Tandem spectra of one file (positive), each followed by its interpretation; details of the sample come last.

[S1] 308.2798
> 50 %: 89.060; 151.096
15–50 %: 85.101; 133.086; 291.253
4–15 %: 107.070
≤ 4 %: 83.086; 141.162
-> Losses from the precursor: NH3 to 291.253. [M+NH4]+ of C16H34O4; a weak lead is 2-[2-(2-decoxyethoxy)ethoxy]ethanol, CCCCCCCCCCOCCOCCOCCO or something close to it. Confidence 0.56. tR 5.0 min.
Ranked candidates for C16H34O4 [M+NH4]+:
0.56 2-[2-(2-decoxyethoxy)ethoxy]ethanol, CCCCCCCCCCOCCOCCOCCO
0.11 2-[2-[2-(8-methylnonoxy)ethoxy]ethoxy]ethanol, CC(C)CCCCCCCOCCOCCOCCO
0.33 none of these

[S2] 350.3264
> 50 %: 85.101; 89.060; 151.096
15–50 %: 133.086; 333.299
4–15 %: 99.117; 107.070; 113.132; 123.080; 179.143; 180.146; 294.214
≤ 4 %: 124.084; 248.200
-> Losses from the precursor: NH3 to 333.299. [M+NH4]+ of C19H40O4; a weak lead is 2-[2-(2-tridecoxyethoxy)ethoxy]ethanol, CCCCCCCCCCCCCOCCOCCOCCO or something close to it. Confidence 0.56. tR 5.7 min.
Ranked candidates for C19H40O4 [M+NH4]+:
0.56 2-[2-(2-tridecoxyethoxy)ethoxy]ethanol, CCCCCCCCCCCCCOCCOCCOCCO
0.44 none of these

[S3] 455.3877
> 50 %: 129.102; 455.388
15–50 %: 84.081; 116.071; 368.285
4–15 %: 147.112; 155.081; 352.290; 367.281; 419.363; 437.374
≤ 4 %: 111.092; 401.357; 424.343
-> Fragments with one fitting formula: 155.081 C7H11N2O2+, 147.112 C6H15N2O2+, 129.102 C6H13N2O+, 116.071 C5H10NO2+, 84.081 C5H10N+. No confident formula. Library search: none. tR 4.9 min.

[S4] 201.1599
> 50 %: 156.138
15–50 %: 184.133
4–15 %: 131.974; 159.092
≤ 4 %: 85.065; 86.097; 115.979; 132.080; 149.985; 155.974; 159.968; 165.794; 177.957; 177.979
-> Losses from the precursor: NH3 to 184.133, CH3NO to 156.138. Likely formula C10H20N2O2 ([M+H]+, ion C10H21N2O2+). Confidence 0.74. tR 2.2 min.
Ranked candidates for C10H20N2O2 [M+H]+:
0.07 3-methyl-2-(pentanoylamino)butanamide, CCCCC(=O)NC(C(N)=O)C(C)C
0.07 2-(2,2-dimethylpropanoylamino)-3-methylbutanamide, CC(C)C(NC(=O)C(C)(C)C)C(N)=O
0.04 3-methyl-2-(3-methylbutanoylamino)butanamide, CC(C)CC(=O)NC(C(N)=O)C(C)C
0.82 none of these

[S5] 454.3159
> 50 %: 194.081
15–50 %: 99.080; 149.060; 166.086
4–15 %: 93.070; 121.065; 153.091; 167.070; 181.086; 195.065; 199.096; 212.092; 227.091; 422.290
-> Best ion formula, uncertain: C25H44NO6+. Another ion of the same compound would help confirm this. Confidence 0.61. tR 5.7 min.

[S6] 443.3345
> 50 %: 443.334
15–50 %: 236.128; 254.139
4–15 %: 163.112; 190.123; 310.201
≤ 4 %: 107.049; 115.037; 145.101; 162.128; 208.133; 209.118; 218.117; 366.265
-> The ion is C23H48NaO6+. Another ion of the same compound would help confirm this. tR 5.8 min.

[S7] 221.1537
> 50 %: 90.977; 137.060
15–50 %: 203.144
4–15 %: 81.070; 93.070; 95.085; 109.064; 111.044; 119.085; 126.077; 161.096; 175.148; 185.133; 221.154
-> Losses from the precursor: H2O to 203.144, CH2O2 to 175.148. The ion is C14H21O2+. Some main peaks are unassigned, so the spectrum may be mixed. tR 4.2 min.

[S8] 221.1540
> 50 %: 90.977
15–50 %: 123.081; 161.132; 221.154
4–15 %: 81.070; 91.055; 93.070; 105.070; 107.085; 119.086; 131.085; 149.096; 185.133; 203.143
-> Losses from the precursor: H2O to 203.143, 2 H2O to 185.133, C2H4O2 to 161.132. The ion is C14H21O2+. Confidence 1.00. tR 3.4 min.

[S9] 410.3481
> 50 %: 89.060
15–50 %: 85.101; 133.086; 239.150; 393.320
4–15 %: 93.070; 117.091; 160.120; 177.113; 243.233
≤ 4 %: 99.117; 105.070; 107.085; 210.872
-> Losses from the precursor: NH3 to 393.320. [M+NH4]+ of C21H44O6; a weak lead is 2-[2-[2-[2-(2-undecoxyethoxy)ethoxy]ethoxy]ethoxy]ethanol, CCCCCCCCCCCOCCOCCOCCOCCOCCO or something close to it. Confidence 0.65. tR 5.4 min.
Ranked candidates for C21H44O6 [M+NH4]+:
0.65 2-[2-[2-[2-(2-undecoxyethoxy)ethoxy]ethoxy]ethoxy]ethanol, CCCCCCCCCCCOCCOCCOCCOCCOCCO
0.05 CC(C)CCCCCCCCOCCOCCOCCOCCOCCO
0.30 none of these

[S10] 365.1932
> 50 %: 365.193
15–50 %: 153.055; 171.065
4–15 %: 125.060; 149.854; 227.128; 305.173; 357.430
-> Losses from the precursor: C2H4O2 to 305.173. Likely formula C18H30O6 ([M+Na]+, ion C18H30NaO6+). Confidence 0.81. tR 5.5 min.

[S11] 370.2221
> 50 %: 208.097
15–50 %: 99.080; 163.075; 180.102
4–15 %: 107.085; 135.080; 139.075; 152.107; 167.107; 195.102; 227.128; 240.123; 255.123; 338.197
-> Fragments with one fitting formula: 167.107 C10H15O2+, 152.107 C9H14NO+, 107.085 C8H11+, 99.080 C6H11O+. Tentative formulas, best first: C19H32NO6+ (97% of fragment height). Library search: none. tR 3.8 min.

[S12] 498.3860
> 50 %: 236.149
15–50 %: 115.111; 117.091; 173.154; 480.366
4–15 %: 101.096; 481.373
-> Fragments with one fitting formula: 173.154 C10H21O2+, 117.091 C6H13O2+, 101.096 C6H13O+. No confident formula. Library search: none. tR 5.0 min.

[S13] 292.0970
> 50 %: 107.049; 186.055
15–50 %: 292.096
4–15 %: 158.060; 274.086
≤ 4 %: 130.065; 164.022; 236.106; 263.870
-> Losses from the precursor: H2O to 274.086. Likely formula C18H13NO3 ([M+H]+, ion C18H14NO3+). Confidence 0.77. tR 3.2 min.

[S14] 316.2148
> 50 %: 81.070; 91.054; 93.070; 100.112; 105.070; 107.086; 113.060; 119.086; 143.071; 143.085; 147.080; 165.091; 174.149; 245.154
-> Fragments with one fitting formula: 113.060 C6H9O2+, 107.086 C8H11+, 105.070 C8H9+, 100.112 C6H14N+, 93.070 C7H9+, 91.054 C7H7+, 81.070 C6H9+. No confident formula. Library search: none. tR 3.1 min.

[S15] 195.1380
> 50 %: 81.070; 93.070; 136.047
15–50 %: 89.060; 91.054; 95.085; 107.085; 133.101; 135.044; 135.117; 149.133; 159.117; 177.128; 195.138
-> Losses from the precursor: H2O to 177.128, 2 H2O to 159.117, CH2O2 to 149.133, C2H4O2 to 135.117. The ion is C12H19O2+. Confidence 1.00. tR 3.5 min.

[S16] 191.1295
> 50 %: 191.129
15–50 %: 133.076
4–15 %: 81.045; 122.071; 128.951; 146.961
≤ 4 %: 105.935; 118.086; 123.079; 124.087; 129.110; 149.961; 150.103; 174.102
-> Losses from the precursor: NH3 to 174.102. Best ion formula, uncertain: C10H15N4+. Confidence 0.59. tR 0.4 min.

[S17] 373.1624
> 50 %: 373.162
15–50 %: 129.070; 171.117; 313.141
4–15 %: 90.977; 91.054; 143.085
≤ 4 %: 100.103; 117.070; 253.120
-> Losses from the precursor: C2H4O2 to 313.141. Likely formula C19H26O6 ([M+Na]+, ion C19H26NaO6+). Confidence 0.74. tR 4.6 min.

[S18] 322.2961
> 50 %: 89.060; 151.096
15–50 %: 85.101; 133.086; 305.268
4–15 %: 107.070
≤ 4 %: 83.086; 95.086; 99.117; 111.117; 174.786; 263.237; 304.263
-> [M+NH4]+ of C17H36O4; a weak lead is 2-[2-(2-undecoxyethoxy)ethoxy]ethanol, CCCCCCCCCCCOCCOCCOCCO or something close to it. Confidence 0.69. tR 5.4 min.
Ranked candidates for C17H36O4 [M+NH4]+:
0.69 2-[2-(2-undecoxyethoxy)ethoxy]ethanol, CCCCCCCCCCCOCCOCCOCCO
0.07 2-[2-[2-(9-methyldecoxy)ethoxy]ethoxy]ethanol, CC(C)CCCCCCCCOCCOCCOCCO
0.24 none of these

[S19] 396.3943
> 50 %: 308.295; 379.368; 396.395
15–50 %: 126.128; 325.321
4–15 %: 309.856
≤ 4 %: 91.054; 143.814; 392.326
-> Losses from the precursor: NH3 to 379.368. Likely formula C24H49N3O ([M+H]+, ion C24H50N3O+). Confidence 0.96. tR 4.1 min.

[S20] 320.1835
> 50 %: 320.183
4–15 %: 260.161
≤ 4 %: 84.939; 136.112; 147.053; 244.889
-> Losses from the precursor: C2H4O2 to 260.161. Best ion formula, uncertain: C16H27NNaO4+. Confidence 0.88. tR 4.7 min.

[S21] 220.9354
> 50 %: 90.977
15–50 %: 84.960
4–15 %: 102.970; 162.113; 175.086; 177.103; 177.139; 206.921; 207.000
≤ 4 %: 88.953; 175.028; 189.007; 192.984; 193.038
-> Reads as inorganic or metal-containing ion. Confidence 0.80. tR 0.3 min.

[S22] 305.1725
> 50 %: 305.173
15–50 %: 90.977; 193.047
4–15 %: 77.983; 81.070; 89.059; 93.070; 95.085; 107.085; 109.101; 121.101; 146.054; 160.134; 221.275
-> Fragments with one fitting formula: 160.134 C8H18NO2+, 121.101 C9H13+, 109.101 C8H13+, 107.085 C8H11+, 95.085 C7H11+, 93.070 C7H9+, 89.059 C4H9O2+, 81.070 C6H9+. No confident formula. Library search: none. tR 5.3 min.

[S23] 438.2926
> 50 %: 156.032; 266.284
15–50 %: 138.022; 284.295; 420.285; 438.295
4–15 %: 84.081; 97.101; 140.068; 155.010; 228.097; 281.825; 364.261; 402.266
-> Fragments with one fitting formula: 97.101 C7H13+, 84.081 C5H10N+. No confident formula. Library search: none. tR 5.0 min.

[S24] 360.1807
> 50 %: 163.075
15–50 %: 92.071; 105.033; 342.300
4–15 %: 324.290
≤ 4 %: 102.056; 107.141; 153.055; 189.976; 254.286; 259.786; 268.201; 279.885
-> Best ion formula, uncertain: C20H26NO5+. Confidence 0.87. tR 5.3 min.
Ranked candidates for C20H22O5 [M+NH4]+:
0.13 Di(propylene glycol) dibenzoate, CC(COCC(C)OC(=O)c1ccccc1)OC(=O)c1ccccc1
0.87 none of these

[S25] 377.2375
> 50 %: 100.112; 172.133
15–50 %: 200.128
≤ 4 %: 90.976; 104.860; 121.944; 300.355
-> Fragments with one fitting formula: 172.133 C9H18NO2+, 100.112 C6H14N+. No confident formula. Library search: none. tR 4.0 min.

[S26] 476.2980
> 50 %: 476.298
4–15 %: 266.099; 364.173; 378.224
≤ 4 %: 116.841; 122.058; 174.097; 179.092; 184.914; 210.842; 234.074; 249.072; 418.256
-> Likely formula C25H43NO6 ([M+Na]+, ion C25H43NNaO6+). Confidence 0.90. tR 5.6 min.

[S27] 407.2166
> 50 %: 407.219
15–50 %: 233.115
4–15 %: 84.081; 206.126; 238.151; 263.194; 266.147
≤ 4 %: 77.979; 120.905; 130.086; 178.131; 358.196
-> Fragments with one fitting formula: 130.086 C6H12NO2+, 84.081 C5H10N+. No confident formula. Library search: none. tR 4.4 min.

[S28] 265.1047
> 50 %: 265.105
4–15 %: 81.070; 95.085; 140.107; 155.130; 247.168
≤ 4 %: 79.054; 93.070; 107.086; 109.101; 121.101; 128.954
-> Fragments with one fitting formula: 121.101 C9H13+, 109.101 C8H13+, 107.086 C8H11+, 95.085 C7H11+, 93.070 C7H9+, 81.070 C6H9+, 79.054 C6H7+. No confident formula. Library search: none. tR 3.9 min.

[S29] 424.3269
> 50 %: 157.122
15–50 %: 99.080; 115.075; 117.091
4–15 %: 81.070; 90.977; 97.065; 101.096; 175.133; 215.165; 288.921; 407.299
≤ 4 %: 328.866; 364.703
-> [M+NH4]+ of C21H42O7; best candidate, uncertain: C=CCOCC(C)OCC(C)OCC(C)OCC(C)OCC(C)OCC(C)O. Confidence 0.63. tR 4.2 min.
Ranked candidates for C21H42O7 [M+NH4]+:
0.63 C=CCOCC(C)OCC(C)OCC(C)OCC(C)OCC(C)OCC(C)O
0.37 none of these

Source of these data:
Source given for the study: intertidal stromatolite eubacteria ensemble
Acquired on: Q Exactive
Preparation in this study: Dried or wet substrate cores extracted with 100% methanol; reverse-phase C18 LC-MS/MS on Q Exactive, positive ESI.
This injection: extract: methanol (100%); time: day 2; method: C18 reverse phase, positive ESI, Q Exactive; core depth: bottom; setting: Lower of pool; material: stromatolite substrate core
Dataset: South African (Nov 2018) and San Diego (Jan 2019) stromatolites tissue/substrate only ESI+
